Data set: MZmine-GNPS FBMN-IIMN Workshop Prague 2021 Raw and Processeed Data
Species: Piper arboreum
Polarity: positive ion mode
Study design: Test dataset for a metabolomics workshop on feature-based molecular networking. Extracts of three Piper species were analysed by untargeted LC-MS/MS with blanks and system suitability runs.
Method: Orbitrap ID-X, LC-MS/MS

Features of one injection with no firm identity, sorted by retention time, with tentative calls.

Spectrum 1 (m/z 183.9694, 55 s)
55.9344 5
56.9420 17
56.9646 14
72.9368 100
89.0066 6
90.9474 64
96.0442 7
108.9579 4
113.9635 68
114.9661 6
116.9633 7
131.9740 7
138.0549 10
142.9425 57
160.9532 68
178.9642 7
Reads as inorganic or metal-containing ion.

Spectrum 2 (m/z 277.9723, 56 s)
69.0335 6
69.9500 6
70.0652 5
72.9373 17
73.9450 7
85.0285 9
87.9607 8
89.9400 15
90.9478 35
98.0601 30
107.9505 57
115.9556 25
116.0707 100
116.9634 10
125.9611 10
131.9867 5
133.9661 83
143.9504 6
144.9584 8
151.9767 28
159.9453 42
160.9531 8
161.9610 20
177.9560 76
Reads as inorganic or metal-containing ion.

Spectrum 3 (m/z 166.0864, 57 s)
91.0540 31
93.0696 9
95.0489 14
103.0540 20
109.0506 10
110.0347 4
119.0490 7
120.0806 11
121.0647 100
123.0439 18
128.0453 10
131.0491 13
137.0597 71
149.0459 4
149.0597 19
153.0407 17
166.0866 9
Tentatively Norsalsolinol, Oc1cc2c(cc1O)CNCC2 (C9H11NO2, [M+H]+). Class: Tetrahydroisoquinolines.
Annotated peaks: m/z 91.0540 C7H7+ loss of C2H5NO2; m/z 93.0696 C7H9+ loss of C2H3NO2; m/z 95.0489 C6H7O+ loss of C3H5NO; m/z 103.0540 C8H7+ loss of CH5NO2; m/z 119.0490 C8H7O+ loss of CH5NO; m/z 120.0806 C8H10N+ loss of CH2O2; m/z 121.0647 C8H9O+ loss of CH3NO; m/z 123.0439 C7H7O2+ loss of C2H5N; m/z 131.0491 C9H7O+ loss of H2O + NH3; m/z 137.0597 C8H9O2+ loss of CH3N; m/z 149.0597 C9H9O2+ loss of NH3; m/z 166.0866 C9H12NO2+ (precursor)
Chance of each structure for C9H11NO2 [M+H]+: 60% Norsalsolinol, Oc1cc2c(cc1O)CNCC2; 7% 5-methyl-2,3-dihydro-1H-isoindole-4,6-diol, Cc1c(O)cc2c(c1O)CNC2; 7% 3-(azetidin-3-yl)benzene-1,2-diol, Oc1cccc(C2CNC2)c1O; 4% 1,2,3,4-tetrahydroisoquinoline-7,8-diol, Oc1ccc2c(c1O)CNCC2; 22% something else

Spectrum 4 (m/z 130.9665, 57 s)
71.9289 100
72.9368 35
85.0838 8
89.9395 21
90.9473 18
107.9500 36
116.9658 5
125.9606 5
Reads as inorganic or metal-containing ion.

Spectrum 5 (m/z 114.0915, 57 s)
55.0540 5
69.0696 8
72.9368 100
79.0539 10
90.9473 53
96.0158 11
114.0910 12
Best ion formula, uncertain: C6H12NO+. Much of the strong signal is not assigned to this ion.

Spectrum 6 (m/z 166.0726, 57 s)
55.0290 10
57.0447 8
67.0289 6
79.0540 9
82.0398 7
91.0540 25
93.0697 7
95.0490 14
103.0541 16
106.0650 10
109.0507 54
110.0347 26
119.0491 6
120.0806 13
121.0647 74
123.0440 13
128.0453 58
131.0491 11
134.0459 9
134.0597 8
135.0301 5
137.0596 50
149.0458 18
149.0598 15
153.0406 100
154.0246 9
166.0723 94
C6H8N5O+; most likely C6H7N5O as [M+H]+. No structure assigned.

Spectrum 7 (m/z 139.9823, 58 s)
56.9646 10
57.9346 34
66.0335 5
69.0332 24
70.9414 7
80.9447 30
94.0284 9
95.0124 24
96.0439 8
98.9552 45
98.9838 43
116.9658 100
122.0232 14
Reads as inorganic or metal-containing ion.

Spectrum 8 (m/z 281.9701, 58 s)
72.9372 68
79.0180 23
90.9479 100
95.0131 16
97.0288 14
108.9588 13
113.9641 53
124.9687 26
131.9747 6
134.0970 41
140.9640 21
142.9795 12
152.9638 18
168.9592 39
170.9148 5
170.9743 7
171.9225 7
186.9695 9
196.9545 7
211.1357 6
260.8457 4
Reads as inorganic or metal-containing ion.

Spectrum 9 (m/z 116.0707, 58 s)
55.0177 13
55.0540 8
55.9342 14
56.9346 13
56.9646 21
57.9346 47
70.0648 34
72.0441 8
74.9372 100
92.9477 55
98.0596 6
Composition C5H10NO2+; not identified further. Much of the strong signal is not assigned to this ion.

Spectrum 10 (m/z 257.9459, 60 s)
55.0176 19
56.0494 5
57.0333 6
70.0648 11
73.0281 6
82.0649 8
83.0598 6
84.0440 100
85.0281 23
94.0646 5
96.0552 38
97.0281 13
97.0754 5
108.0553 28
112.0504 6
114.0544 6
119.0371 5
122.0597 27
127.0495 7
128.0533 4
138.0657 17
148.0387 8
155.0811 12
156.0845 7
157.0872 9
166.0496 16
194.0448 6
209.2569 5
Reads as inorganic or metal-containing ion. A better scan would help confirm this.

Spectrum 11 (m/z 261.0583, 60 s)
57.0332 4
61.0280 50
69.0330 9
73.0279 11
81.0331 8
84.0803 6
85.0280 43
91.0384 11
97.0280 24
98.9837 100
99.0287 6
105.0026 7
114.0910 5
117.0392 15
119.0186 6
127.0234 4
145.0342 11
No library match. Ranked ion formulas (unconfirmed): C8H14NaO8+ (score 0.42, explains 67%). Low-mass fragments fit 97.0280 C5H5O2+, 91.0384 C3H7O3+, 85.0280 C4H5O2+, 81.0331 C5H5O+, 73.0279 C3H5O2+, 69.0330 C4H5O+, 61.0280 C2H5O2+.

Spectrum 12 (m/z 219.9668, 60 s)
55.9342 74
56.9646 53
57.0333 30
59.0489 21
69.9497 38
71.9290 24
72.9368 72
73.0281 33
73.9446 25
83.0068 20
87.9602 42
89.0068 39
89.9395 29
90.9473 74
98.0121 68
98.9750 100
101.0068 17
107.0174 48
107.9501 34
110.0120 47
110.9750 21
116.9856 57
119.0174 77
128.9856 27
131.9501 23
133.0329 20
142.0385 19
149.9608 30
Reads as inorganic or metal-containing ion.

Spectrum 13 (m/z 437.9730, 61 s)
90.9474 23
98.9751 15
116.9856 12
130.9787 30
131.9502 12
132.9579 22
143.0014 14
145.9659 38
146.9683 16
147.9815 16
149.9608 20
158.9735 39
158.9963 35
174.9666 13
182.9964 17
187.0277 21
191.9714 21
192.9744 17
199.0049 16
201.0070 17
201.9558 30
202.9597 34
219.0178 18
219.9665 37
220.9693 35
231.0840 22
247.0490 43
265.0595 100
Reads as inorganic or metal-containing ion.

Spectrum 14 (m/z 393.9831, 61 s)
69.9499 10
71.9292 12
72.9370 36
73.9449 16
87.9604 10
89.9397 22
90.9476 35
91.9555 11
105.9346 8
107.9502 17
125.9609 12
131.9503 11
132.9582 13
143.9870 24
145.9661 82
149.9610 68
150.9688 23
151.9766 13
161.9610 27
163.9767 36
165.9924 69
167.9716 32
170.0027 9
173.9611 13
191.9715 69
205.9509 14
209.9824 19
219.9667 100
Reads as inorganic or metal-containing ion.

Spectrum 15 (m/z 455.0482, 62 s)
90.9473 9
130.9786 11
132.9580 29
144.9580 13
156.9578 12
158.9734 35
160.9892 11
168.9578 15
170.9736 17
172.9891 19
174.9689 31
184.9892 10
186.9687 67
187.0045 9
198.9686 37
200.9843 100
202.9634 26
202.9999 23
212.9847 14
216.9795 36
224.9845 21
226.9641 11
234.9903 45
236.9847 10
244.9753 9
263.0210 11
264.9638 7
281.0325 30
Reads as inorganic or metal-containing ion.

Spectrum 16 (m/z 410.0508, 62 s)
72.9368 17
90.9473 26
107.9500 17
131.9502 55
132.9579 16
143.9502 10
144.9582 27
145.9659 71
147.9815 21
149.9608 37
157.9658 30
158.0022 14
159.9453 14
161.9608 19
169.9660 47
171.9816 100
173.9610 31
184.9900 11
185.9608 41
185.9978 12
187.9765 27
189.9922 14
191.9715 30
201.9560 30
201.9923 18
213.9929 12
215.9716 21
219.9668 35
Reads as inorganic or metal-containing ion.

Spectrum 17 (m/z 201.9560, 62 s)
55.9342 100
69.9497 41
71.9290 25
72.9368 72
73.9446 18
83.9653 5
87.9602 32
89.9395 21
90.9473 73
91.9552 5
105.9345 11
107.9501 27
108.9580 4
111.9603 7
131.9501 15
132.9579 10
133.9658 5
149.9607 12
Reads as inorganic or metal-containing ion.

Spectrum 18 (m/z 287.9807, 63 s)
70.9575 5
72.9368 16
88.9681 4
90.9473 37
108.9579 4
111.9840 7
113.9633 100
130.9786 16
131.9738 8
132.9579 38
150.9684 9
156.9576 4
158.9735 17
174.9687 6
Reads as inorganic or metal-containing ion.

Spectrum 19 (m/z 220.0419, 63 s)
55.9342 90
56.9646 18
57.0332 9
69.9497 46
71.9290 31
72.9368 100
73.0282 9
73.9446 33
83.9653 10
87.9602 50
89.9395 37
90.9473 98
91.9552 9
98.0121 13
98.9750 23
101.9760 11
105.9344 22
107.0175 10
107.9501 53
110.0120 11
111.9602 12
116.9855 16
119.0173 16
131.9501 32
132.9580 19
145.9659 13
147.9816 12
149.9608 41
Reads as inorganic or metal-containing ion.
